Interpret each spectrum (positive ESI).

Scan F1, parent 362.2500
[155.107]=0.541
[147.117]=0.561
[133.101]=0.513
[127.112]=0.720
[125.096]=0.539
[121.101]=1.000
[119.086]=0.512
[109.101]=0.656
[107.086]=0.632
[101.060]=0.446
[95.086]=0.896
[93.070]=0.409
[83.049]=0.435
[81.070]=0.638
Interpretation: Likely formula C18H32O6 ([M+NH4]+, ion C18H36NO6+). A better scan would help confirm this. Retention 3.6 min.
Assigned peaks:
- m/z 81.070 C6H9+
- m/z 83.049 C5H7O+
- m/z 93.070 C7H9+
- m/z 95.086 C7H11+
- m/z 101.060 C5H9O2+
- m/z 107.086 C8H11+
- m/z 109.101 C8H13+
- m/z 119.086 C9H11+
- m/z 121.101 C9H13+
- m/z 125.096 C8H13O+
- m/z 127.112 C8H15O+
- m/z 133.101 C10H13+
- m/z 147.117 C11H15+
- m/z 155.107 C9H15O2+

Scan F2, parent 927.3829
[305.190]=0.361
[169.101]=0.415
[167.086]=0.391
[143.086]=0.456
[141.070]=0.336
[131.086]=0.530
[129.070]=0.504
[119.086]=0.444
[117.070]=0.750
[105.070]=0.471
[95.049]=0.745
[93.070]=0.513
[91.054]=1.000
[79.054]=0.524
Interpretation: Low-mass fragments fit 143.086 C11H11+, 141.070 C11H9+, 131.086 C10H11+, 129.070 C10H9+, 119.086 C9H11+, 117.070 C9H9+, 105.070 C8H9+, 93.070 C7H9+, 91.054 C7H7+, 79.054 C6H7+. Often a marker: 91.054 (benzyl or tropylium); isomers are possible. No confident formula. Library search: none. Retention 3.6 min.

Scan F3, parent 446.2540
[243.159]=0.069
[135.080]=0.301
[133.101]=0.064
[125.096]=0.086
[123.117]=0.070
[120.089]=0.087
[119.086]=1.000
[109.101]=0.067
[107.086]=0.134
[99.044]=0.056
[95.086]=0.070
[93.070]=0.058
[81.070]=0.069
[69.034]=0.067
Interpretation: Likely formula C25H32O6 ([M+NH4]+, ion C25H36NO6+). A better scan would help confirm this. Retention 3.6 min.
Possible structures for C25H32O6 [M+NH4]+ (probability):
- Cc1ccc(C2OC(C(O)CO)C3OC(c4ccc(C)c(C)c4)OC(C)C3O2)cc1C 0.12
- Cc1ccc(C2OC3COC(c4ccc(C(C)C)cc4)OC3C(C(O)CO)O2)cc1C 0.08
- Cc1ccc(C2OCC3OC(c4ccc(C(C)C)cc4)OC(C(O)CO)C3O2)cc1C 0.05
- other 0.75
Assigned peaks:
- m/z 69.034 C4H5O+
- m/z 81.070 C6H9+
- m/z 93.070 C7H9+
- m/z 95.086 C7H11+
- m/z 99.044 C5H7O2+
- m/z 107.086 C8H11+
- m/z 109.101 C8H13+
- m/z 119.086 C9H11+
- m/z 123.117 C9H15+
- m/z 125.096 C8H13O+
- m/z 133.101 C10H13+
- m/z 135.080 C9H11O+
- m/z 243.159 C13H23O4+

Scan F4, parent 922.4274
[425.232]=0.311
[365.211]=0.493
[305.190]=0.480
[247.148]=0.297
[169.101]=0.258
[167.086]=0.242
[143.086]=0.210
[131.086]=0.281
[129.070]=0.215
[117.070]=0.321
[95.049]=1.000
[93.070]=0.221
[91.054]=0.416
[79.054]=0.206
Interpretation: Low-mass fragments fit 143.086 C11H11+, 131.086 C10H11+, 129.070 C10H9+, 117.070 C9H9+, 93.070 C7H9+, 91.054 C7H7+, 79.054 C6H7+. Often a marker: 91.054 (benzyl or tropylium); isomers are possible. No confident formula. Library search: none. Retention 3.6 min.

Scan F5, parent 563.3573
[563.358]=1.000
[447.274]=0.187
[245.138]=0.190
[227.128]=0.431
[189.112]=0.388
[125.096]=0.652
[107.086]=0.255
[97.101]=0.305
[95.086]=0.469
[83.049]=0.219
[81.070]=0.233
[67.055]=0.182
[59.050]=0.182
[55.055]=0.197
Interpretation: Likely formula C30H52O8 ([M+Na]+, ion C30H52NaO8+). A better scan would help confirm this. Retention 3.6 min.
Assigned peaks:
- m/z 55.055 C4H7+
- m/z 59.050 C3H7O+
- m/z 67.055 C5H7+
- m/z 81.070 C6H9+
- m/z 83.049 C5H7O+
- m/z 95.086 C7H11+
- m/z 97.101 C7H13+
- m/z 107.086 C8H11+
- m/z 125.096 C8H13O+
- m/z 189.112 C9H17O4+
- m/z 227.128 C12H19O4+
- m/z 447.274 C24H40NaO6+
- m/z 563.358 C30H52NaO8+ (precursor)

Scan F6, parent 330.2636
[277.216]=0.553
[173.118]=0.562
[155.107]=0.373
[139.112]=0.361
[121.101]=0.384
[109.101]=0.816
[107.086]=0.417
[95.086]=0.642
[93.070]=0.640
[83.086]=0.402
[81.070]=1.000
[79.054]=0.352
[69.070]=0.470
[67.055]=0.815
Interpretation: Likely formula C18H32O4 ([M+NH4]+, ion C18H36NO4+). A better scan would help confirm this. Retention 3.7 min.
Assigned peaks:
- m/z 67.055 C5H7+
- m/z 69.070 C5H9+
- m/z 79.054 C6H7+
- m/z 81.070 C6H9+
- m/z 83.086 C6H11+
- m/z 93.070 C7H9+
- m/z 95.086 C7H11+
- m/z 107.086 C8H11+
- m/z 109.101 C8H13+
- m/z 121.101 C9H13+
- m/z 139.112 C9H15O+
- m/z 155.107 C9H15O2+
- m/z 173.118 C9H17O3+
- m/z 277.216 C18H29O2+ loss of 2 H2O + NH3

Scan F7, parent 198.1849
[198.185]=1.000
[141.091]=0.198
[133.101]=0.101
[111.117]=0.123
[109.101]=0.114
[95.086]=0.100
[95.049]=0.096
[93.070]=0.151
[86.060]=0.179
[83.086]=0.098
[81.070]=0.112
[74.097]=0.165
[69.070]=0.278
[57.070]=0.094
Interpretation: Likely formula C12H23NO ([M+H]+, ion C12H24NO+). Retention 3.7 min.
Assigned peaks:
- m/z 57.070 C4H9+
- m/z 69.070 C5H9+
- m/z 74.097 C4H12N+
- m/z 81.070 C6H9+
- m/z 83.086 C6H11+
- m/z 86.060 C4H8NO+
- m/z 93.070 C7H9+
- m/z 95.049 C6H7O+
- m/z 95.086 C7H11+
- m/z 109.101 C8H13+ loss of C4H11NO
- m/z 111.117 C8H15+ loss of C4H9NO
- m/z 198.185 C12H24NO+ (precursor)

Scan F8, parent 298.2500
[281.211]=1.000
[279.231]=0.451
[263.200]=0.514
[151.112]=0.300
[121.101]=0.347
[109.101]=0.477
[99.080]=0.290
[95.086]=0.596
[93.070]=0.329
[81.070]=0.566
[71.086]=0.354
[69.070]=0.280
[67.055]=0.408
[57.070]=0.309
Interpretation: Low-mass fragments fit 121.101 C9H13+, 109.101 C8H13+, 95.086 C7H11+, 93.070 C7H9+, 81.070 C6H9+, 71.086 C5H11+, 69.070 C5H9+, 67.055 C5H7+, 57.070 C4H9+. Formula candidates: C16H32N3O2+ (100% of fragment height). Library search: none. Retention 3.7 min.

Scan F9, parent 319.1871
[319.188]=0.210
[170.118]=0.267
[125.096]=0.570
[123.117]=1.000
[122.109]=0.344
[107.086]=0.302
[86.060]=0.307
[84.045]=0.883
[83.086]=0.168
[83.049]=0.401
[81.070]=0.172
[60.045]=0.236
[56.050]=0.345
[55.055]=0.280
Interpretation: Tentative composition C19H27O4+. A better scan would help confirm this. Retention 3.7 min.
Assigned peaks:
- m/z 55.055 C4H7+
- m/z 81.070 C6H9+
- m/z 83.049 C5H7O+
- m/z 83.086 C6H11+
- m/z 107.086 C8H11+
- m/z 123.117 C9H15+
- m/z 125.096 C8H13O+
- m/z 319.188 C19H27O4+ (precursor)

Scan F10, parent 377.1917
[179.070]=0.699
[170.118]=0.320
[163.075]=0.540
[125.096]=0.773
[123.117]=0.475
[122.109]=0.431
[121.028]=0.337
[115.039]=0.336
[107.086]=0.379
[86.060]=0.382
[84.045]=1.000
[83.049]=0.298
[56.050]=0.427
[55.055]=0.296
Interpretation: Low-mass fragments fit 123.117 C9H15+, 115.039 C5H7O3+, 107.086 C8H11+, 86.060 C4H8NO+, 84.045 C4H6NO+, 56.050 C3H6N+, 55.055 C4H7+. Often a marker: 84.045 (glutamate or glutamine fragment); isomers are possible. No confident formula. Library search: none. Retention 3.7 min.

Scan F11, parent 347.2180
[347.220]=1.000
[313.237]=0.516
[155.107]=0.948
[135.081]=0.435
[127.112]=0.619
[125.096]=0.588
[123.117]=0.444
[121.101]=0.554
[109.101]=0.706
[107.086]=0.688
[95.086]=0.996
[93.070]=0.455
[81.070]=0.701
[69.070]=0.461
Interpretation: Tentative composition C19H32NaO4+. A better scan would help confirm this. Retention 3.7 min.
Assigned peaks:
- m/z 69.070 C5H9+
- m/z 81.070 C6H9+
- m/z 93.070 C7H9+
- m/z 95.086 C7H11+
- m/z 107.086 C8H11+
- m/z 109.101 C8H13+
- m/z 121.101 C9H13+
- m/z 123.117 C9H15+
- m/z 125.096 C8H13O+
- m/z 127.112 C8H15O+
- m/z 135.081 C9H11O+
- m/z 155.107 C9H15O2+
- m/z 347.220 C19H32NaO4+ (precursor)

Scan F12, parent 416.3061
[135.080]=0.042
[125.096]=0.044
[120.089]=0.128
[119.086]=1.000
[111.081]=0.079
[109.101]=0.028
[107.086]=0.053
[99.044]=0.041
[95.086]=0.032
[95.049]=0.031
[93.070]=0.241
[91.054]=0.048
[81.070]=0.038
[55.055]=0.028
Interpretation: Low-mass fragments fit 119.086 C9H11+, 107.086 C8H11+, 93.070 C7H9+. No confident formula. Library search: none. Retention 3.7 min.

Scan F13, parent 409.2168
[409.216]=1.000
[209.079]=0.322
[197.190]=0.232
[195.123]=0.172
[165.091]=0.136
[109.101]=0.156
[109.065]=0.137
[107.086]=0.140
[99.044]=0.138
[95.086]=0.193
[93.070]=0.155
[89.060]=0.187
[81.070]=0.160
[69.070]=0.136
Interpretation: Low-mass fragments fit 109.101 C8H13+, 107.086 C8H11+, 95.086 C7H11+, 93.070 C7H9+, 89.060 C4H9O2+, 81.070 C6H9+, 69.070 C5H9+. Often a marker: 89.060 (polyethylene glycol unit); isomers are possible. No confident formula. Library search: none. Retention 3.7 min.

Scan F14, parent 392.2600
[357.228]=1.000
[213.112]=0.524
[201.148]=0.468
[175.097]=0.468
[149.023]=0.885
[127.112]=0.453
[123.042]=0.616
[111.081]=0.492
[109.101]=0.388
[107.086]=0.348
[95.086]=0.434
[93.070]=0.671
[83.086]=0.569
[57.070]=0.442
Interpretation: Tentative composition C19H38NO7+. Retention 3.7 min.
Assigned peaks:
- m/z 57.070 C4H9+
- m/z 83.086 C6H11+
- m/z 93.070 C7H9+
- m/z 95.086 C7H11+
- m/z 107.086 C8H11+
- m/z 109.101 C8H13+
- m/z 111.081 C7H11O+
- m/z 127.112 C8H15O+
- m/z 149.023 C8H5O3+
- m/z 175.097 C8H15O4+
- m/z 201.148 C11H21O3+
- m/z 213.112 C11H17O4+
- m/z 357.228 C19H33O6+ loss of H2O + NH3

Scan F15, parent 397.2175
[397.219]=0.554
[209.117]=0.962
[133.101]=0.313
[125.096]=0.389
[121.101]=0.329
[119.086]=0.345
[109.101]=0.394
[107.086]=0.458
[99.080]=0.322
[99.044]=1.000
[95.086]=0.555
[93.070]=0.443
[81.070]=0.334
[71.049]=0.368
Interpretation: Low-mass fragments fit 133.101 C10H13+, 121.101 C9H13+, 119.086 C9H11+, 109.101 C8H13+, 107.086 C8H11+, 95.086 C7H11+, 93.070 C7H9+, 81.070 C6H9+. No confident formula. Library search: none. Retention 3.7 min.

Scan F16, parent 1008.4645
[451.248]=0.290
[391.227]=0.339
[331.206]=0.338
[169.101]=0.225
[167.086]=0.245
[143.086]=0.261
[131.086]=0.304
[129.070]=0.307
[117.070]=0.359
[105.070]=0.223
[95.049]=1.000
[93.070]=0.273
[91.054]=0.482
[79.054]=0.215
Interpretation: Low-mass fragments fit 143.086 C11H11+, 131.086 C10H11+, 129.070 C10H9+, 117.070 C9H9+, 105.070 C8H9+, 93.070 C7H9+, 91.054 C7H7+, 79.054 C6H7+. Often a marker: 91.054 (benzyl or tropylium); isomers are possible. No confident formula. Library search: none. Retention 3.7 min.

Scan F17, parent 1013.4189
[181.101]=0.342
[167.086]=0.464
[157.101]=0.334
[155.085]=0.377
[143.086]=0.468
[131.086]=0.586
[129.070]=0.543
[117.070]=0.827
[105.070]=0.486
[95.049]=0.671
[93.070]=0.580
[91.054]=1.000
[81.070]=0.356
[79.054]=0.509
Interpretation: Low-mass fragments fit 157.101 C12H13+, 143.086 C11H11+, 131.086 C10H11+, 129.070 C10H9+, 117.070 C9H9+, 105.070 C8H9+, 93.070 C7H9+, 91.054 C7H7+, 81.070 C6H9+, 79.054 C6H7+. Often a marker: 91.054 (benzyl or tropylium); isomers are possible. No confident formula. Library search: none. Retention 3.7 min.

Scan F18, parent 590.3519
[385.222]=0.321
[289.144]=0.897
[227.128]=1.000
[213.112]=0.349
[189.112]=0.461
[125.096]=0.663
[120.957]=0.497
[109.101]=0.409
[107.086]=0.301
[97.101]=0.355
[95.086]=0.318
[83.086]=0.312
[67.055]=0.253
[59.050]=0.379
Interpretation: Low-mass fragments fit 109.101 C8H13+, 107.086 C8H11+, 97.101 C7H13+, 95.086 C7H11+, 83.086 C6H11+, 67.055 C5H7+, 59.050 C3H7O+. Formula candidates: C29H52NO11+ (94% of fragment height). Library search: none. Retention 3.7 min.

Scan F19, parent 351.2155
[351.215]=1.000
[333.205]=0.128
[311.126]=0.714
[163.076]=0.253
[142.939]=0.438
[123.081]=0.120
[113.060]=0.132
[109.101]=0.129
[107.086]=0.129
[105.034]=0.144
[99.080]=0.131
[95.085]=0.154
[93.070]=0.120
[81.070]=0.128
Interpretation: Likely formula C20H30O5 ([M+H]+, ion C20H31O5+). A better scan would help confirm this. Retention 3.7 min.
Assigned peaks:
- m/z 81.070 C6H9+
- m/z 93.070 C7H9+
- m/z 95.085 C7H11+
- m/z 99.080 C6H11O+
- m/z 105.034 C7H5O+
- m/z 107.086 C8H11+
- m/z 109.101 C8H13+
- m/z 113.060 C6H9O2+
- m/z 163.076 C10H11O2+
- m/z 333.205 C20H29O4+ loss of H2O
- m/z 351.215 C20H31O5+ (precursor)

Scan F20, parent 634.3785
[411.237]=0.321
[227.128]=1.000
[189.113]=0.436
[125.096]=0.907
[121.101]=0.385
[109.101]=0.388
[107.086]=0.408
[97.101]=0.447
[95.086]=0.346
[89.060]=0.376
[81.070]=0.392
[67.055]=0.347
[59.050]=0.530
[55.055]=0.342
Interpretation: Tentative composition C31H56NO12+. Retention 3.7 min.
Assigned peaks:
- m/z 55.055 C4H7+
- m/z 59.050 C3H7O+
- m/z 67.055 C5H7+
- m/z 81.070 C6H9+
- m/z 89.060 C4H9O2+
- m/z 95.086 C7H11+
- m/z 97.101 C7H13+
- m/z 107.086 C8H11+
- m/z 109.101 C8H13+
- m/z 121.101 C9H13+
- m/z 125.096 C8H13O+
- m/z 189.113 C9H17O4+
- m/z 227.128 C12H19O4+
- m/z 411.237 C22H35O7+

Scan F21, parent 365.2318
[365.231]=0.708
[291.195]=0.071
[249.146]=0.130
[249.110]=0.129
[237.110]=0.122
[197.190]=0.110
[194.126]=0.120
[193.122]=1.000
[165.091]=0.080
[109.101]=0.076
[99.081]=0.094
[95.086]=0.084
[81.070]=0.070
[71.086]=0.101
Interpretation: Tentative composition C21H33O5+. A better scan would help confirm this. Retention 3.7 min.
Assigned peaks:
- m/z 71.086 C5H11+
- m/z 81.070 C6H9+
- m/z 95.086 C7H11+
- m/z 99.081 C6H11O+
- m/z 109.101 C8H13+
- m/z 165.091 C10H13O2+
- m/z 193.122 C12H17O2+
- m/z 197.190 C13H25O+
- m/z 291.195 C18H27O3+ loss of C3H6O2
- m/z 365.231 C21H33O5+ (precursor)

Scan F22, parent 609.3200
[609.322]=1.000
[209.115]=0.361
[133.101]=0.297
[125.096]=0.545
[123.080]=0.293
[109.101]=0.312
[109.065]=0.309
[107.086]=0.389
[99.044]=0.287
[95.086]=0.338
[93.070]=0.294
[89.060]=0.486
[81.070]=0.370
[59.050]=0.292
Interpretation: Tentative composition C30H50NaO11+. Retention 3.7 min.
Assigned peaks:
- m/z 59.050 C3H7O+
- m/z 81.070 C6H9+
- m/z 89.060 C4H9O2+
- m/z 93.070 C7H9+
- m/z 95.086 C7H11+
- m/z 99.044 C5H7O2+
- m/z 107.086 C8H11+
- m/z 109.065 C7H9O+
- m/z 109.101 C8H13+
- m/z 125.096 C8H13O+
- m/z 133.101 C10H13+
- m/z 209.115 C10H18NaO3+
- m/z 609.322 C30H50NaO11+ (precursor)

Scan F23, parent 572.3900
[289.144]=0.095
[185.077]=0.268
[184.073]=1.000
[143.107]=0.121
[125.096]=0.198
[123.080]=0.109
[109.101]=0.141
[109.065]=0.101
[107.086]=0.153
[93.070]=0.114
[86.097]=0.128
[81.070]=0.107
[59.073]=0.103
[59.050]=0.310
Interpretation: Low-mass fragments fit 109.101 C8H13+, 107.086 C8H11+, 93.070 C7H9+, 86.097 C5H12N+, 81.070 C6H9+, 59.050 C3H7O+. No confident formula. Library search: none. Retention 3.8 min.

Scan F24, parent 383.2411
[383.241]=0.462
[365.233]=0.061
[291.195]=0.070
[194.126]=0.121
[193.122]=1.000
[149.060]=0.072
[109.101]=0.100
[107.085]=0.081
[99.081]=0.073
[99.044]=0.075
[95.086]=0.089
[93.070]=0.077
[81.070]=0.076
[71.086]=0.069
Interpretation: Likely formula C21H34O6 ([M+H]+, ion C21H35O6+). Retention 3.8 min.
Assigned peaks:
- m/z 71.086 C5H11+
- m/z 81.070 C6H9+
- m/z 93.070 C7H9+
- m/z 95.086 C7H11+
- m/z 99.044 C5H7O2+
- m/z 99.081 C6H11O+
- m/z 107.085 C8H11+
- m/z 109.101 C8H13+
- m/z 149.060 C9H9O2+
- m/z 193.122 C12H17O2+
- m/z 291.195 C18H27O3+ loss of C3H8O3
- m/z 365.233 C21H33O5+ loss of H2O
- m/z 383.241 C21H35O6+ (precursor)

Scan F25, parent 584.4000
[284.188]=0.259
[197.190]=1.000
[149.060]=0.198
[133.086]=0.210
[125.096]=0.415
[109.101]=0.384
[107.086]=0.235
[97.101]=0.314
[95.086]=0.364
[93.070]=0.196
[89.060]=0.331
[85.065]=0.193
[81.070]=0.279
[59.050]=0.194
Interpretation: Low-mass fragments fit 109.101 C8H13+, 107.086 C8H11+, 97.101 C7H13+, 95.086 C7H11+, 93.070 C7H9+, 89.060 C4H9O2+, 81.070 C6H9+, 59.050 C3H7O+. Often a marker: 89.060 (polyethylene glycol unit); isomers are possible. Formula candidates: C28H58NO11+ (100% of fragment height). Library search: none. Retention 3.8 min.

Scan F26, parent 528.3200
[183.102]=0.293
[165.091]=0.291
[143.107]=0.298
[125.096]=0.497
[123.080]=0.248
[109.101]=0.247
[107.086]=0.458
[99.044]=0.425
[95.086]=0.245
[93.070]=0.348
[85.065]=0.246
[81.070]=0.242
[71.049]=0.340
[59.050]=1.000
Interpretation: Low-mass fragments fit 109.101 C8H13+, 107.086 C8H11+, 95.086 C7H11+, 93.070 C7H9+, 81.070 C6H9+, 59.050 C3H7O+. Formula candidates: C27H46NO9+ (100% of fragment height). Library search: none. Retention 3.8 min.

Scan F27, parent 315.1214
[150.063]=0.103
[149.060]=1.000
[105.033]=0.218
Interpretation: Likely Diethylene glycol dibenzoate, O=C(OCCOCCOC(=O)c1ccccc1)c1ccccc1 (C18H18O5, [M+H]+). Retention 3.8 min.
Possible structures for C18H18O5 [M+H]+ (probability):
- Diethylene glycol dibenzoate, O=C(OCCOCCOC(=O)c1ccccc1)c1ccccc1 0.84
- other 0.16
Assigned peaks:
- m/z 105.033 C7H5O+ benzoyl
- m/z 149.060 C9H9O2+ (piece *CCOC(=O)c1ccccc1)

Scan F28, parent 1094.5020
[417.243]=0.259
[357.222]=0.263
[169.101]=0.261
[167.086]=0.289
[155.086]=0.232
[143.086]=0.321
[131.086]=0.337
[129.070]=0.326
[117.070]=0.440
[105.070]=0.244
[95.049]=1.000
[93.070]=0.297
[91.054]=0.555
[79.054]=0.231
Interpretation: Low-mass fragments fit 169.101 C13H13+, 155.086 C12H11+, 143.086 C11H11+, 131.086 C10H11+, 129.070 C10H9+, 117.070 C9H9+, 105.070 C8H9+, 93.070 C7H9+, 91.054 C7H7+, 79.054 C6H7+. Often a marker: 91.054 (benzyl or tropylium); isomers are possible. No confident formula. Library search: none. Retention 3.8 min.

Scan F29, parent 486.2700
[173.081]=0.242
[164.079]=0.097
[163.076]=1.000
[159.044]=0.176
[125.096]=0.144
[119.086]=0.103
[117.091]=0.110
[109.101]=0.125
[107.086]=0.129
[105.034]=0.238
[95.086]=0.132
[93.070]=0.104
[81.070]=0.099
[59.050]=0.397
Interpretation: Likely formula C24H36O9 ([M+NH4]+, ion C24H40NO9+). Retention 3.8 min.
Assigned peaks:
- m/z 59.050 C3H7O+
- m/z 81.070 C6H9+
- m/z 93.070 C7H9+
- m/z 95.086 C7H11+
- m/z 105.034 C7H5O+
- m/z 107.086 C8H11+
- m/z 109.101 C8H13+
- m/z 117.091 C6H13O2+
- m/z 119.086 C9H11+
- m/z 125.096 C8H13O+
- m/z 159.044 C10H7O2+
- m/z 163.076 C10H11O2+
- m/z 173.081 C8H13O4+

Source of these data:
Organism or sample type: Homo sapiens
Instrument: Q Exactive
Run details: extract: ethanol-water (9:1); material: oral cavity swab; time: day 3; method: C18 reverse phase, positive ESI, Q Exactive
Tags: SEED, untargeted metabolomics, fecal
MassIVE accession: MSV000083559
